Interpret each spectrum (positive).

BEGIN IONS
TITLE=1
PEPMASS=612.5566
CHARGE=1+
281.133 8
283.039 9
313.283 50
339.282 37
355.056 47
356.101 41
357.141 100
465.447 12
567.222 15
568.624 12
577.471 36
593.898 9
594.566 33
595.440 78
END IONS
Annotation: Tentative composition C37H74NO5+. Some main peaks are unassigned, so the spectrum may be mixed. Elutes at 456 s.

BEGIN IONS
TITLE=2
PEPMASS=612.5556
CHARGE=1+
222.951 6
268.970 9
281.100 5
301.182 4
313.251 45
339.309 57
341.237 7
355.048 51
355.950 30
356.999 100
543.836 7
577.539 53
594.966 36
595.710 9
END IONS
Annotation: Tentative composition C37H74NO5+. This scan alone may not settle the call. Some main peaks are unassigned, so the spectrum may be mixed. Elutes at 3 s.

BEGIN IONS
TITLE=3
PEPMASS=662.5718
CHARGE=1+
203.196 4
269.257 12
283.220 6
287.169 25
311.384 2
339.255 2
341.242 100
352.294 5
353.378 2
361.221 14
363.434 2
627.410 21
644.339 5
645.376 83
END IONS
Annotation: Tentative composition C41H76NO5+. This scan alone may not settle the call. Some main peaks are unassigned, so the spectrum may be mixed. Elutes at 975 s.

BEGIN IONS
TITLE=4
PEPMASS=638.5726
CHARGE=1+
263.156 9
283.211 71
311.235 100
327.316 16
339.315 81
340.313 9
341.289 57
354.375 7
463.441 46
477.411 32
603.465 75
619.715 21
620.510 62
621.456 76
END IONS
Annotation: Tentative composition C39H76NO5+. This scan alone may not settle the call. Some main peaks are unassigned, so the spectrum may be mixed. Elutes at 965 s.

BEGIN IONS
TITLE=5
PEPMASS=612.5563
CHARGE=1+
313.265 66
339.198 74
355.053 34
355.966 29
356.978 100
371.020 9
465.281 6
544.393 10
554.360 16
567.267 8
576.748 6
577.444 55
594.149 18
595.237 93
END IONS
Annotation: Tentative composition C37H74NO5+. This scan alone may not settle the call. Some main peaks are unassigned, so the spectrum may be mixed. Elutes at 320 s.

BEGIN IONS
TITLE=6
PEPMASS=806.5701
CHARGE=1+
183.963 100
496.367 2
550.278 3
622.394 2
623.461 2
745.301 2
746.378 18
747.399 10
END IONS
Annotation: Tentative composition C46H81NO8P+. Elutes at 812 s.
Peaks:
  183.963 C2H3NO7P+

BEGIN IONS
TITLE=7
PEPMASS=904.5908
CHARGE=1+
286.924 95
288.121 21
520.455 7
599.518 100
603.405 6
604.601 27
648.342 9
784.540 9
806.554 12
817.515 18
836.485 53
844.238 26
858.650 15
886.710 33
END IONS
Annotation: Tentative composition C47H87NO13P+. This scan alone may not settle the call. Some main peaks are unassigned, so the spectrum may be mixed. Elutes at 665 s.

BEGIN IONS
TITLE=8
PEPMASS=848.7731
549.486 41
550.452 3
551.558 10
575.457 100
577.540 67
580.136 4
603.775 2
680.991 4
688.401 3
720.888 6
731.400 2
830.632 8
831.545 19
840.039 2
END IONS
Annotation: Tentative composition C53H102NO6+. Some main peaks are unassigned, so the spectrum may be mixed. Elutes at 14 s.

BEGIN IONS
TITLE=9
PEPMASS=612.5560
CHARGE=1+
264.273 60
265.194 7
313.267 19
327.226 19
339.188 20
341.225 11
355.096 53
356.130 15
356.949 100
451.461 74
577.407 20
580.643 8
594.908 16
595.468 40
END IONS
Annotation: Tentative composition C37H74NO5+. Some main peaks are unassigned, so the spectrum may be mixed. Elutes at 961 s.

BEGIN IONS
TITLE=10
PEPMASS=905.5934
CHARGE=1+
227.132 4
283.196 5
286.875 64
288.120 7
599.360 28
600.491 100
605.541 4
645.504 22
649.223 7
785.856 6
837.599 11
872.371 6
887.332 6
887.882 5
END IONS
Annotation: Tentative composition C47H87NO13P+. The selected precursor is its M+1 isotope peak. Elutes at 635 s.

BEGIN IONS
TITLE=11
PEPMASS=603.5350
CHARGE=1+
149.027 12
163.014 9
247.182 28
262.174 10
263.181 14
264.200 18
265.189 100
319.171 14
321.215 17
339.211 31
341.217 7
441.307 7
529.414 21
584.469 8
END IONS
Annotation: Tentative composition C39H71O4+. This scan alone may not settle the call. Some main peaks are unassigned, so the spectrum may be mixed. Elutes at 986 s.

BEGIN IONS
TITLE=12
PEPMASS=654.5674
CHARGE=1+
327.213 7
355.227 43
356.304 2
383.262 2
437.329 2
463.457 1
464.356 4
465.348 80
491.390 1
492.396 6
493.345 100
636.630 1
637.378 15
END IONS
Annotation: Tentative composition C39H76NO6+. This scan alone may not settle the call. Some main peaks are unassigned, so the spectrum may be mixed. Elutes at 1016 s.

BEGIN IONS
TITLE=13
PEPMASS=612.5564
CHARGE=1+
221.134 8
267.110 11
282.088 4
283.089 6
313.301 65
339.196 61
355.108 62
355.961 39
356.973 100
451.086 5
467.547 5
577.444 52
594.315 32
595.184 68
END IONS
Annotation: Tentative composition C37H74NO5+. This scan alone may not settle the call. Some main peaks are unassigned, so the spectrum may be mixed. Elutes at 47 s.

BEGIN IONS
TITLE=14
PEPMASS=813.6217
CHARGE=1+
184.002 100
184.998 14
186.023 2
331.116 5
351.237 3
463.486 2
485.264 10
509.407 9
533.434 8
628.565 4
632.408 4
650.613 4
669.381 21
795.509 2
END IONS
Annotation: Tentatively the lipid PC 38:3 (C46H86NO8P, [M+H]+). The selected precursor is its M+1 isotope peak. Elutes at 1035 s.

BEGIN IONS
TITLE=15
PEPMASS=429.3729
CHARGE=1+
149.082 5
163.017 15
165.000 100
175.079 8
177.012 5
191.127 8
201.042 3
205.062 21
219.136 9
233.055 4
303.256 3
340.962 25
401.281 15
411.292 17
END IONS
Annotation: Tentative composition C29H49O2+. This scan alone may not settle the call. Some main peaks are unassigned, so the spectrum may be mixed. Elutes at 598 s.

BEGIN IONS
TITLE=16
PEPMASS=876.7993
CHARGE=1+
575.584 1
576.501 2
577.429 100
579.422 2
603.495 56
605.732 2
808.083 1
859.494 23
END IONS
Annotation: Tentative composition C55H106NO6+. Some main peaks are unassigned, so the spectrum may be mixed. Elutes at 2 s.

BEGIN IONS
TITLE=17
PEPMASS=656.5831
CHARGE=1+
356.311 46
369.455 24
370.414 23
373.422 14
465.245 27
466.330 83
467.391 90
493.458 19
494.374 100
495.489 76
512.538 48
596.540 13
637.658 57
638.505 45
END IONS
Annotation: Tentative composition C39H78NO6+. Some main peaks are unassigned, so the spectrum may be mixed. Elutes at 1007 s.

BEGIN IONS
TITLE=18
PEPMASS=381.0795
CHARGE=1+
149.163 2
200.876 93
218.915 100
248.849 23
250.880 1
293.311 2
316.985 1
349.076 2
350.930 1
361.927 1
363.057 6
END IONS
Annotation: Likely inorganic or metal-containing ion. Elutes at 20 s.

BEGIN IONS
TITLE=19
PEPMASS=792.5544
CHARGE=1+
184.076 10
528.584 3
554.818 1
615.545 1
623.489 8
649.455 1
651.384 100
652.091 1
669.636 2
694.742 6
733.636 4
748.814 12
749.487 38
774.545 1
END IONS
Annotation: Likely formula C45H78NO8P ([M+H]+, ion C45H79NO8P+). Elutes at 749 s.
Peaks:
  184.076 C12H10NO+

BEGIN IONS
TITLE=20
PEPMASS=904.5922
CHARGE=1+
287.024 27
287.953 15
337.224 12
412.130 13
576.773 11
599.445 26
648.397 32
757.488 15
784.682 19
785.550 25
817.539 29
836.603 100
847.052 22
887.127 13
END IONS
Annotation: Tentative composition C47H87NO13P+. Elutes at 728 s.
Peaks:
  337.224 C16H33O7+
  599.445 C34H64O6P+
  785.550 C40H82O12P+

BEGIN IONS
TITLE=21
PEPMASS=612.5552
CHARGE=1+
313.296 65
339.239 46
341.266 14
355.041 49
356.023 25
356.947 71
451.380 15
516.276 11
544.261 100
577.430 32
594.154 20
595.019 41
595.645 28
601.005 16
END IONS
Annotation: Tentative composition C37H74NO5+. This scan alone may not settle the call. Some main peaks are unassigned, so the spectrum may be mixed. Elutes at 251 s.

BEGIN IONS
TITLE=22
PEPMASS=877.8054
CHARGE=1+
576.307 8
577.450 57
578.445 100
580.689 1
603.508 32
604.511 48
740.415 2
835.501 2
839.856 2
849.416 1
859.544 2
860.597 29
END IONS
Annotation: Tentative composition C55H106NO6+. The selected precursor is its M+1 isotope peak. Elutes at 11 s.

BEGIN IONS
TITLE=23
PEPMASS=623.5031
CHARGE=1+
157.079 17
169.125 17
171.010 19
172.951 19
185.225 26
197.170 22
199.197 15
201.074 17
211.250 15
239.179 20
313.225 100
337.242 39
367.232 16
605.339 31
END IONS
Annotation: Tentative composition C41H67O4+. This scan alone may not settle the call. Some main peaks are unassigned, so the spectrum may be mixed. Elutes at 606 s.

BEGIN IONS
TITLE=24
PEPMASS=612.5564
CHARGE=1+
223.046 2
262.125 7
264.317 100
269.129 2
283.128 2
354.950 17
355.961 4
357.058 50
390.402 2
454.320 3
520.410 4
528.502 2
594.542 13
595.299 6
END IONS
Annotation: Tentative composition C37H74NO5+. This scan alone may not settle the call. Some main peaks are unassigned, so the spectrum may be mixed. Elutes at 1025 s.

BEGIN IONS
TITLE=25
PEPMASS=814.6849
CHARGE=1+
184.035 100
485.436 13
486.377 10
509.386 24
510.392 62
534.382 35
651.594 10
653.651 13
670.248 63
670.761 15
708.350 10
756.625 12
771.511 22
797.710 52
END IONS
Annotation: Tentative composition C51H90NO6+. The selected precursor is its M+2 isotope peak. Elutes at 1092 s.

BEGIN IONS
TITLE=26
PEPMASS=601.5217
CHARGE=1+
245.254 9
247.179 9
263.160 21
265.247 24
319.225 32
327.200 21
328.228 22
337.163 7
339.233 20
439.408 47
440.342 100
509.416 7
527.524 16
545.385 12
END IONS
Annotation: Tentative composition C39H69O4+. This scan alone may not settle the call. Some main peaks are unassigned, so the spectrum may be mixed. Elutes at 874 s.

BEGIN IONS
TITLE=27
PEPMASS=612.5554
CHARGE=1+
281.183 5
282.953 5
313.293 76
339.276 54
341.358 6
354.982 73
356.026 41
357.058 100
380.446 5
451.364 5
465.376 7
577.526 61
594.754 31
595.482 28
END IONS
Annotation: Tentative composition C37H74NO5+. Some main peaks are unassigned, so the spectrum may be mixed. Elutes at 108 s.

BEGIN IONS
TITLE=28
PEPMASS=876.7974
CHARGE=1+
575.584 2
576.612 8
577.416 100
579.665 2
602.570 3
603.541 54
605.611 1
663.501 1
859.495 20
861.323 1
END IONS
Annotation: Tentative composition C55H106NO6+. Some main peaks are unassigned, so the spectrum may be mixed. Elutes at 88 s.

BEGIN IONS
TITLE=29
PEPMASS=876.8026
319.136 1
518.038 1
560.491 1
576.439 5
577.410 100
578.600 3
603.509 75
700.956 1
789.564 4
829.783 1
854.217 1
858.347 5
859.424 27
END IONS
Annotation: Tentative composition C55H106NO6+. This scan alone may not settle the call. Some main peaks are unassigned, so the spectrum may be mixed. Elutes at 331 s.

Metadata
Source: Mus musculus
Mass spectrometer: LTQ-FT Thermo Scientific
Study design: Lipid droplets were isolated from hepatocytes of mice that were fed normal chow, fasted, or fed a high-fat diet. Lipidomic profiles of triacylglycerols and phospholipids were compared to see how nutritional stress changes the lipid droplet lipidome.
Treatment: fed normal chow diet
Genotype: wild type
Material: hepatocyte lipid droplets
Method: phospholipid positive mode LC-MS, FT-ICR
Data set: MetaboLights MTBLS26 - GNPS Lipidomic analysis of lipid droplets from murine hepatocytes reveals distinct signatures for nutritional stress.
